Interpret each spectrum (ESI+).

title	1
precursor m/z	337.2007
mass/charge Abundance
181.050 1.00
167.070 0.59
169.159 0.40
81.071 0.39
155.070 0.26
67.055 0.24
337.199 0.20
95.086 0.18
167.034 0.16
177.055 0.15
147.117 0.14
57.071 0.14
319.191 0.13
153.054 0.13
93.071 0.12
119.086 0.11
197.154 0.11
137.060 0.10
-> Ion formula probably C19H29O5+. Energy setting: 27.5.
Fragment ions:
- 57.071 = C4H9+
- 67.055 = C5H7+
- 81.071 = C6H9+
- 93.071 = C7H9+
- 95.086 = C7H11+
- 119.086 = C9H11+
- 137.060 = C8H9O2+
- 147.117 = C11H15+
- 153.054 = C8H9O3+
- 155.070 = C8H11O3+
- 167.034 = C8H7O4+
- 167.070 = C9H11O3+
- 169.159 = C11H21O+
- 177.055 = C10H9O3+
- 181.050 = C9H9O4+
- 197.154 = C12H21O2+
- 319.191 = C19H27O4+
- 337.199 = C19H29O5+ (precursor)

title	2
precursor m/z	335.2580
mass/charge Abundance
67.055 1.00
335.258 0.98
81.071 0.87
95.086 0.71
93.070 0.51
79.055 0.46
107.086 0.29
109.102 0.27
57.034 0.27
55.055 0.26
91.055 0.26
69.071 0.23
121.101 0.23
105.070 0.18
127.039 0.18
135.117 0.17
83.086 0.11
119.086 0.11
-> Tentatively the lipid MG 18:3 (C21H36O4, [M+H-H2O]+). Energy setting: 27.5.
Fragment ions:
- 55.055 = C4H7+
- 57.034 = C3H5O+
- 67.055 = C5H7+
- 69.071 = C5H9+
- 79.055 = C6H7+
- 81.071 = C6H9+
- 83.086 = C6H11+
- 91.055 = C7H7+
- 93.070 = C7H9+
- 95.086 = C7H11+
- 105.070 = C8H9+
- 107.086 = C8H11+
- 109.102 = C8H13+
- 119.086 = C9H11+
- 121.101 = C9H13+
- 127.039 = C6H7O3+
- 135.117 = C10H15+
- 335.258 = C21H35O3+ (precursor)

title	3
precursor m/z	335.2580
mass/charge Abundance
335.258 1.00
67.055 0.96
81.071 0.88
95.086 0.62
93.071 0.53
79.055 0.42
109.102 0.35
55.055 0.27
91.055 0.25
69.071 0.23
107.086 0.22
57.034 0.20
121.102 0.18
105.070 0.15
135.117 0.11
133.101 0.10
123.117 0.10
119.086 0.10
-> Tentatively the lipid MG 18:3 (C21H36O4, [M+H-H2O]+). Energy setting: 27.5.
Fragment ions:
- 55.055 = C4H7+
- 57.034 = C3H5O+
- 67.055 = C5H7+
- 69.071 = C5H9+
- 79.055 = C6H7+
- 81.071 = C6H9+
- 91.055 = C7H7+
- 93.071 = C7H9+
- 95.086 = C7H11+
- 105.070 = C8H9+
- 107.086 = C8H11+
- 109.102 = C8H13+
- 119.086 = C9H11+
- 121.102 = C9H13+
- 123.117 = C9H15+
- 133.101 = C10H13+
- 135.117 = C10H15+
- 335.258 = C21H35O3+ (precursor)

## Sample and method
Organism listed for the study: Syzygium hancei
Acquired on: Q Exactive
Project: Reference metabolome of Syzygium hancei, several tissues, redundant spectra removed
